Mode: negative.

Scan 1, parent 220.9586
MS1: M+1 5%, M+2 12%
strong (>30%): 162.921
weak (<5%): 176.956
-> Likely inorganic or metal-containing ion. A better scan would help confirm this. (p = 0.78). tR 44.1 min. Energy setting: 35.

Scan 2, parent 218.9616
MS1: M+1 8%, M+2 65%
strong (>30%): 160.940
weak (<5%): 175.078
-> Ion formula C8H5Cl2O3-; adduct and structure open. A better scan would help confirm this. Much of the strong signal is not assigned to this ion. tR 44.0 min. Energy setting: 35.

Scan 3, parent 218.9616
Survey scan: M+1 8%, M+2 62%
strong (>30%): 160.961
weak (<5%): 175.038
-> Ion formula C8H5Cl2O3-; adduct and structure open. Much of the strong signal is not assigned to this ion. tR 44.1 min. Energy setting: 35.

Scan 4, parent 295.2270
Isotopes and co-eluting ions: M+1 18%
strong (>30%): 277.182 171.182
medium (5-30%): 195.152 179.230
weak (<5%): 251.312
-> Best ion formula, uncertain: C18H31O3-. A better scan would help confirm this. Much of the strong signal is not assigned to this ion. tR 43.9 min. Energy setting: 35.

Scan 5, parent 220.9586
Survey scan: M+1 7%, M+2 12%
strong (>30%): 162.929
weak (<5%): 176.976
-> Ion formula C8H5Cl2O3-; adduct and structure open. The selected precursor is its M+2 isotope peak. tR 44.0 min. Energy setting: 35.

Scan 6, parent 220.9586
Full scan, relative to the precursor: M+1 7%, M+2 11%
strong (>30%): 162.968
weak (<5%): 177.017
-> Best ion formula, uncertain: C8H5Cl2O3-. The selected precursor is its M+2 isotope peak. tR 43.9 min. Energy setting: 35.

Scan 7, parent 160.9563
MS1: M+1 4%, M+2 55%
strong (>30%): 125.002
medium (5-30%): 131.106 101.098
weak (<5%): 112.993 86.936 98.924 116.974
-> Best ion formula, uncertain: C6H3Cl2O-. A better scan would help confirm this. Much of the strong signal is not assigned to this ion. tR 44.0 min. Energy setting: 35.

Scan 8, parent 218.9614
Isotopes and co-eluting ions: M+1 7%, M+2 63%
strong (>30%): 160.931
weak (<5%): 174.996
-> Ion formula C8H5Cl2O3-; adduct and structure open. A better scan would help confirm this. Much of the strong signal is not assigned to this ion. tR 43.9 min. Energy setting: 35.

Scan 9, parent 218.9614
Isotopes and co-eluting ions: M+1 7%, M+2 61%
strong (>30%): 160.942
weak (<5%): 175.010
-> Ion formula C8H5Cl2O3-; adduct and structure open. A better scan would help confirm this. Much of the strong signal is not assigned to this ion. tR 44.1 min. Energy setting: 35.

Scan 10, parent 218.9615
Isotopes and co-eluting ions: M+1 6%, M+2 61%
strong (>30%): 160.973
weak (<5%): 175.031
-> Best ion formula, uncertain: C8H5Cl2O3-. Much of the strong signal is not assigned to this ion. tR 43.9 min. Energy setting: 35.

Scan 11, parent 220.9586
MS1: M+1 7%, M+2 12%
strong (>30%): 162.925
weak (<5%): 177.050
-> Ion formula C8H5Cl2O3-; adduct and structure open. The selected precursor is its M+2 isotope peak. tR 44.0 min. Energy setting: 35.

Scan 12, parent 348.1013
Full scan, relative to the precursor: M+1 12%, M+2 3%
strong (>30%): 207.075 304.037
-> Best ion formula, uncertain: C16H18N3O4S-. A better scan would help confirm this. Much of the strong signal is not assigned to this ion. tR 44.0 min. Energy setting: 35.

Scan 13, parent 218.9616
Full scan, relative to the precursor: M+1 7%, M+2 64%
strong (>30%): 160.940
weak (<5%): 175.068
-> Ion formula C8H5Cl2O3-; adduct and structure open. A better scan would help confirm this. Much of the strong signal is not assigned to this ion. tR 44.0 min. Energy setting: 35.

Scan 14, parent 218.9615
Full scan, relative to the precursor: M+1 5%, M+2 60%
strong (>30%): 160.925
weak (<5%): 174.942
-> Best ion formula, uncertain: C8H5Cl2O3-. A better scan would help confirm this. Much of the strong signal is not assigned to this ion. tR 43.9 min. Energy setting: 35.

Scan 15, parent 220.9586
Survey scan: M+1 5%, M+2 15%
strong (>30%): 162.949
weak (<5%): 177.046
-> Ion formula C8H5Cl2O3-; adduct and structure open. The selected precursor is its M+2 isotope peak. tR 44.1 min. Energy setting: 35.

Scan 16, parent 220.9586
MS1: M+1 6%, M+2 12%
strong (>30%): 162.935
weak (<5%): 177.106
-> [M-H]- of C8H6Cl2O3; best candidate, uncertain: 2,4-Dichlorophenoxyacetic acid, O=C(O)COc1ccc(Cl)cc1Cl. Class: Benzene and substituted derivatives. The selected precursor is its M+2 isotope peak. (p = 0.61). tR 44.0 min. Energy setting: 35.

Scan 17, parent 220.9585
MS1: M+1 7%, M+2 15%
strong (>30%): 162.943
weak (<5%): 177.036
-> Ion formula C8H5Cl2O3-; adduct and structure open. The selected precursor is its M+2 isotope peak. tR 43.9 min. Energy setting: 35.

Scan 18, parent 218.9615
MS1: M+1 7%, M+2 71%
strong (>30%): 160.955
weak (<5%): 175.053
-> Ion formula C8H5Cl2O3-; adduct and structure open. Much of the strong signal is not assigned to this ion. tR 44.1 min. Energy setting: 35.

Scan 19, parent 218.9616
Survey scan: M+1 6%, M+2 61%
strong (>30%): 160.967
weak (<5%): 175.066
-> Ion formula C8H5Cl2O3-; adduct and structure open. A better scan would help confirm this. Much of the strong signal is not assigned to this ion. tR 44.0 min. Energy setting: 35.

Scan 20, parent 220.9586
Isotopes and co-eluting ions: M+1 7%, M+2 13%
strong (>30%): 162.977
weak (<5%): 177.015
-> Best ion formula, uncertain: C8H5Cl2O3-. The selected precursor is its M+2 isotope peak. tR 44.0 min. Energy setting: 35.

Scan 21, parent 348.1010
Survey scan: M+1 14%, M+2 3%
strong (>30%): 207.076 [C10H11N2O3- loss of C6H7NOS] 304.029
-> [M-H]- of C16H19N3O4S; a weak lead is Ampicillin, CC1(C)SC2C(NC(=O)C(N)c3ccccc3)C(=O)N2C1C(=O)O or something close to it. A better scan would help confirm this. (p = 0.56). tR 43.9 min. Energy setting: 35.
Possible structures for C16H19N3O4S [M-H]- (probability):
- 0.56 Ampicillin, CC1(C)SC2C(NC(=O)C(N)c3ccccc3)C(=O)N2C1C(=O)O
- 0.06 CC1(C)SC2CN(NC(=O)Cc3ccccc3)C(=O)N2C1C(=O)O
- 0.06 Penicillin T, CC1(C)SC2C(NC(=O)Cc3ccc(N)cc3)C(=O)N2C1C(=O)O
- 0.04 cephradine, CC1=C(C(=O)O)N2C(=O)C(NC(=O)C(N)C3=CCC=CC3)C2SC1
- 0.28 none of these

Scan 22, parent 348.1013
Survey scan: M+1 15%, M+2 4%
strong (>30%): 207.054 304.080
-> [M-H]- of C16H19N3O4S; a weak lead is Ampicillin, CC1(C)SC2C(NC(=O)C(N)c3ccccc3)C(=O)N2C1C(=O)O or something close to it. A better scan would help confirm this. (p = 0.56). tR 44.0 min. Energy setting: 35.
Possible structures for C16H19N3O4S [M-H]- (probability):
- 0.56 Ampicillin, CC1(C)SC2C(NC(=O)C(N)c3ccccc3)C(=O)N2C1C(=O)O
- 0.06 CC1(C)SC2CN(NC(=O)Cc3ccccc3)C(=O)N2C1C(=O)O
- 0.06 Penicillin T, CC1(C)SC2C(NC(=O)Cc3ccc(N)cc3)C(=O)N2C1C(=O)O
- 0.04 cephradine, CC1=C(C(=O)O)N2C(=O)C(NC(=O)C(N)C3=CCC=CC3)C2SC1
- 0.28 none of these

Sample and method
Listed for the study as a whole: Jatropha curcas, blank sample
Mass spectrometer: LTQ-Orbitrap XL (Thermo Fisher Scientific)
Sample: isolate: KDRI2022_SE15_JC0002; tissue: fruit; dev stage: stage 2; organism: Jatropha curcas
Title: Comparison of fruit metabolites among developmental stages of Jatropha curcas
